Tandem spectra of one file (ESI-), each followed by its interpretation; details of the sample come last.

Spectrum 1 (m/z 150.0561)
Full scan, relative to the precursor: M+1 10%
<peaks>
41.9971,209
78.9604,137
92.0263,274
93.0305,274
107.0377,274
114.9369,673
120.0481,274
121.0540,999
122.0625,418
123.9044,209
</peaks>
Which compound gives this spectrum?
Ion C8H8NO2-, likely [M-H]- of C8H9NO2; structure open. tR 1.6 min.

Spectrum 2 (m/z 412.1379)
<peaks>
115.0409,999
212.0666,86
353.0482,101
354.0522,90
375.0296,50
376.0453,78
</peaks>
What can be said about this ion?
Tentative formulas, best first: C17H22N3O9- (59% of fragment height). tR 1.7 min.

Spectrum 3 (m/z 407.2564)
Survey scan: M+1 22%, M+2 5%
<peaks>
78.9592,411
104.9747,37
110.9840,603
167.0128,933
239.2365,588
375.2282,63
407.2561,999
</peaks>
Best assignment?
The ion is C20H40O6P-. (p = 0.95). tR 1.7 min.

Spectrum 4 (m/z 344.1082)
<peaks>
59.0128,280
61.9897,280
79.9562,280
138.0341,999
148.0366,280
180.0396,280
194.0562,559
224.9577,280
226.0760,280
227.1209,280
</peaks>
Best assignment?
By mass alone: 59.0128 C2H3O2-. The spectrum may be mixed. tR 1.8 min.

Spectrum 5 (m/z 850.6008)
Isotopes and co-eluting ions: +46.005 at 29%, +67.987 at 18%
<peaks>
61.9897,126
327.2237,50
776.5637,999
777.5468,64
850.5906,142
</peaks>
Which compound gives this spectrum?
The ion is C48H85NO9P-. tR 1.8 min.

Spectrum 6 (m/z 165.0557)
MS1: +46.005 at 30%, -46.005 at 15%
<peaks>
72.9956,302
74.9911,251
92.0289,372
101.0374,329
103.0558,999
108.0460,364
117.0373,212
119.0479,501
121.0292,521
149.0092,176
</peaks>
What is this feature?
Fragments: 121.0292 C7H5O2-, 103.0558 C8H7-. The ion is C9H9O3-. tR 1.8 min.

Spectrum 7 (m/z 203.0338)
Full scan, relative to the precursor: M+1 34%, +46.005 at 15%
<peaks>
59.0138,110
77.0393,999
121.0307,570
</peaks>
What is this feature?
By mass alone: 77.0393 C6H5-, 59.0138 C2H3O2-. tR 1.8 min.

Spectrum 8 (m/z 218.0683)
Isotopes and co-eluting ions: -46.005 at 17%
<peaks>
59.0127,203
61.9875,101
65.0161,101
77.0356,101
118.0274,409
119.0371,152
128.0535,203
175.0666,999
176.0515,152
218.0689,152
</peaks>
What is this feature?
Tentative composition C9H8N5O2-. Some main peaks are unassigned, so the spectrum may be mixed. tR 1.9 min.

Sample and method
Source: Homo sapiens
MS platform: ABI Sciex 6600 TripleTOF
Preparation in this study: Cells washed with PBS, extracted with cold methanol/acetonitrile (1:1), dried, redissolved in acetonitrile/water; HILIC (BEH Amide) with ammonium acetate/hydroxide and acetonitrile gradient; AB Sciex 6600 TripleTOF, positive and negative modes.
Material: Cultured cells
Genotype: wild type
Strain: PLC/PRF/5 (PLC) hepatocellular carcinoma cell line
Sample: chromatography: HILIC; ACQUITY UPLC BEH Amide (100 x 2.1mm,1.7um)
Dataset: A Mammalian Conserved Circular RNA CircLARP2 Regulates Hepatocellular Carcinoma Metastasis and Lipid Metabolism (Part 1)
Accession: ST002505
